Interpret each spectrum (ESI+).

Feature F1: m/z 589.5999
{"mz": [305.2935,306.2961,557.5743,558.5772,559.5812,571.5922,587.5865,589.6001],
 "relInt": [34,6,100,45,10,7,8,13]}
Reads as inorganic or metal-containing ion. Confidence 0.80. It comes off at 8.7 min.

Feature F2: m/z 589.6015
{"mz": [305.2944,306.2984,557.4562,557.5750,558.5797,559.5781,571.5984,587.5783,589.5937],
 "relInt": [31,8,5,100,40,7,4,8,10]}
Reads as inorganic or metal-containing ion. Confidence 0.80. It comes off at 8.8 min.

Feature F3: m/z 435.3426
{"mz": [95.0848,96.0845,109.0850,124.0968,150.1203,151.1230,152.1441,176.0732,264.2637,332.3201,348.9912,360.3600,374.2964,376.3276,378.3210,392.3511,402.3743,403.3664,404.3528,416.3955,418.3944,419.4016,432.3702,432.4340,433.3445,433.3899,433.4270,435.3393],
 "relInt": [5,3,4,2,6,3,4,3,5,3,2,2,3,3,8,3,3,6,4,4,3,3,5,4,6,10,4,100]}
By mass alone: 152.1441 C10H18N+, 151.1230 C9H15N2+. It comes off at 8.9 min.

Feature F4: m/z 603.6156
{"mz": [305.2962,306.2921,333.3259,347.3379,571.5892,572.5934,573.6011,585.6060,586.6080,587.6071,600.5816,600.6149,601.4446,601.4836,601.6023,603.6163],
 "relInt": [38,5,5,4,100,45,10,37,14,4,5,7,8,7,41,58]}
Mass differences fit H2O to 585.6060, CH4O to 571.5892. Tentative formulas, best first: C40H79N2O+ (61% of fragment height). Top candidate: [M+H]+ of C40H78N2O. Assuming C40H79N2O+: peaks explained: 585.6060 C40H77N2+, 571.5892 C39H75N2+, 333.3259 C22H41N2+, 305.2962 C20H37N2+. It comes off at 9.0 min.

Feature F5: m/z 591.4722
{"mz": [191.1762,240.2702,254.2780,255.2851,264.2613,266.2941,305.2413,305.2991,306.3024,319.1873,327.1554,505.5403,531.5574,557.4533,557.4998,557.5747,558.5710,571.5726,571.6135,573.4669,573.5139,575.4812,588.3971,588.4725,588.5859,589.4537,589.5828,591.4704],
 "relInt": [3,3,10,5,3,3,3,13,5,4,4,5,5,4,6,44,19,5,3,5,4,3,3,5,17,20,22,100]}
Ion formula C38H64NaO3+; adduct and structure open. This ion alone may not settle the call. It comes off at 9.0 min.

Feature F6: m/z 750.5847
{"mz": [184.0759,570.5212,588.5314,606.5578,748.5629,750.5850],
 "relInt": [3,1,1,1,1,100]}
Mass differences fit C6H10O5 to 588.5314, C6H12O6 to 570.5212. It comes off at 9.1 min.

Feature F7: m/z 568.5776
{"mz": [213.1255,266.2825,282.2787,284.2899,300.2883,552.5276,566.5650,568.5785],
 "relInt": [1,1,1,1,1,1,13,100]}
Reads as inorganic or metal-containing ion. This scan alone may not settle the call. Confidence 0.73. It comes off at 9.1 min.

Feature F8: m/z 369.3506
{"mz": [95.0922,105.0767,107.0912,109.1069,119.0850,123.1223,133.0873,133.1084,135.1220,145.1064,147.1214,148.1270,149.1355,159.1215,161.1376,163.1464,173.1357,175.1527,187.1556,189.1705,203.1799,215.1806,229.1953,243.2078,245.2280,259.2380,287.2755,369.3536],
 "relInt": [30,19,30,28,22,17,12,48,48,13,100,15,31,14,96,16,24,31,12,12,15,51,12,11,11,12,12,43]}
Ion formula C27H45+; adduct and structure open. Much of the strong signal is not assigned to this ion. It comes off at 9.2 min.

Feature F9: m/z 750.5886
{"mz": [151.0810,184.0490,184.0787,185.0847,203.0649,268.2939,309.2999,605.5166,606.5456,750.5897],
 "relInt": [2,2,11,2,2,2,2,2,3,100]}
Best ion formula, uncertain: C44H80NO8+. This scan alone may not settle the call. It comes off at 9.2 min.

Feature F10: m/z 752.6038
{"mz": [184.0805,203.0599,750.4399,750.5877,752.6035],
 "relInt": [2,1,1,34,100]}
Best ion formula, uncertain: C42H83NNaO8+. This ion alone may not settle the call. It comes off at 9.3 min.

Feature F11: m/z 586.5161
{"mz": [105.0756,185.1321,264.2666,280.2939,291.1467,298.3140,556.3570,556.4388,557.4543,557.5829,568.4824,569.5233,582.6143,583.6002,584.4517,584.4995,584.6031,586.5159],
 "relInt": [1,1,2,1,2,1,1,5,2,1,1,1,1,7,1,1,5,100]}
Best ion formula, uncertain: C38H68NO3+. This scan alone may not settle the call. It comes off at 9.4 min.

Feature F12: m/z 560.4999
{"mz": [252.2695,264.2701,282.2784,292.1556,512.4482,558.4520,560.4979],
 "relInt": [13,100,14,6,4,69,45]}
Likely formula C36H65NO3 ([M+H]+, ion C36H66NO3+). Confidence 0.78. It comes off at 9.4 min.
Peaks: 252.2695: C17H34N+; 264.2701: C18H34N+; 282.2784: C18H36NO+; 512.4482: C34H58NO2+ (loss of C2H8O); 560.4979: C36H66NO3+ precursor

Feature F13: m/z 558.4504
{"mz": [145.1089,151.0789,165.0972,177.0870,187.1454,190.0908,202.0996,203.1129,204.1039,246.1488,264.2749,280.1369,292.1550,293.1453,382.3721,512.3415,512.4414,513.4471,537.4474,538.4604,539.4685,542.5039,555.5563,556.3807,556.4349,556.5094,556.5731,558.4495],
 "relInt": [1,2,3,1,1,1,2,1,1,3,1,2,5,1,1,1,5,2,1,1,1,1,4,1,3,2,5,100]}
Best ion formula, uncertain: C35H60NO4+. It comes off at 9.6 min.

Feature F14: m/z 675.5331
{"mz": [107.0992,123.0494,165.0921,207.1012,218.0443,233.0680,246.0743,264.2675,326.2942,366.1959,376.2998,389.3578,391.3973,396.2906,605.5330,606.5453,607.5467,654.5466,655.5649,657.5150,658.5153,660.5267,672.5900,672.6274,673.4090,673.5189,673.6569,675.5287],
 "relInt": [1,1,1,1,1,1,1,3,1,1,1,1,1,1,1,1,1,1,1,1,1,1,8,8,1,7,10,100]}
Reads as inorganic or metal-containing ion. This scan alone may not settle the call. Confidence 0.62. It comes off at 9.6 min.

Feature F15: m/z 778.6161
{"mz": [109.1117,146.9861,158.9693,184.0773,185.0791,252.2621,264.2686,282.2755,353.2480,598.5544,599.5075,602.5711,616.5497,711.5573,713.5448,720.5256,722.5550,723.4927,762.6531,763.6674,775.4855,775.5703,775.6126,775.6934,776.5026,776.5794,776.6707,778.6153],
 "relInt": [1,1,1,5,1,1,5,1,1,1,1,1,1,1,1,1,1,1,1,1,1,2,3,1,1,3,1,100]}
Mass differences fit C4H8 to 722.5550, C6H12O6 to 598.5544. It comes off at 9.6 min.

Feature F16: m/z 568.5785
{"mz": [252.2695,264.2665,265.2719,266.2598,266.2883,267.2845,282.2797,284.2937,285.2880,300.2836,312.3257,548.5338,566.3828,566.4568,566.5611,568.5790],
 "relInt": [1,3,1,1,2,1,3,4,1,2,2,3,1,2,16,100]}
Reads as inorganic or metal-containing ion. This scan alone may not settle the call. Confidence 0.78. It comes off at 9.7 min.

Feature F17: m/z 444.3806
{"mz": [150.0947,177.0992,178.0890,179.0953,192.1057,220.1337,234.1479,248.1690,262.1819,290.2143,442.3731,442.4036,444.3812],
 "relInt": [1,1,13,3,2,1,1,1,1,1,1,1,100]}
Best ion formula, uncertain: C29H50NO2+. This scan alone may not settle the call. It comes off at 9.7 min.

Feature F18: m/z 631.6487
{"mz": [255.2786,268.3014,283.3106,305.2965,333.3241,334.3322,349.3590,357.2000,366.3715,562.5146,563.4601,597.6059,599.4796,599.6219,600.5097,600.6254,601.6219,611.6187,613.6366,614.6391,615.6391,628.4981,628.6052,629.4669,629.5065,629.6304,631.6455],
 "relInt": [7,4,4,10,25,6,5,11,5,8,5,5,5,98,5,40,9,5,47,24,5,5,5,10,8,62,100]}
Reads as inorganic or metal-containing ion. Confidence 0.80. It comes off at 9.8 min.

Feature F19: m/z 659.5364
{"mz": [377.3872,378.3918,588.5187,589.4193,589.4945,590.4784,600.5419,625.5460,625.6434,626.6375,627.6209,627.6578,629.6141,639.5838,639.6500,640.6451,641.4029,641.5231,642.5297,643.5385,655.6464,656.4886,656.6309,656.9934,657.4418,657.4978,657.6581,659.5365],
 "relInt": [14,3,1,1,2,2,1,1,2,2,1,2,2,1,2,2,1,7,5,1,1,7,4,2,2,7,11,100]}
Best ion formula, uncertain: C40H76KO4+. This ion alone may not settle the call. It comes off at 9.8 min.

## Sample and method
Source given for the study: animalia
MS platform: maXis
Preparation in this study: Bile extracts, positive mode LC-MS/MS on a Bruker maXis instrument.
Material: bile
Method: positive mode LC-MS/MS, maXis
Project: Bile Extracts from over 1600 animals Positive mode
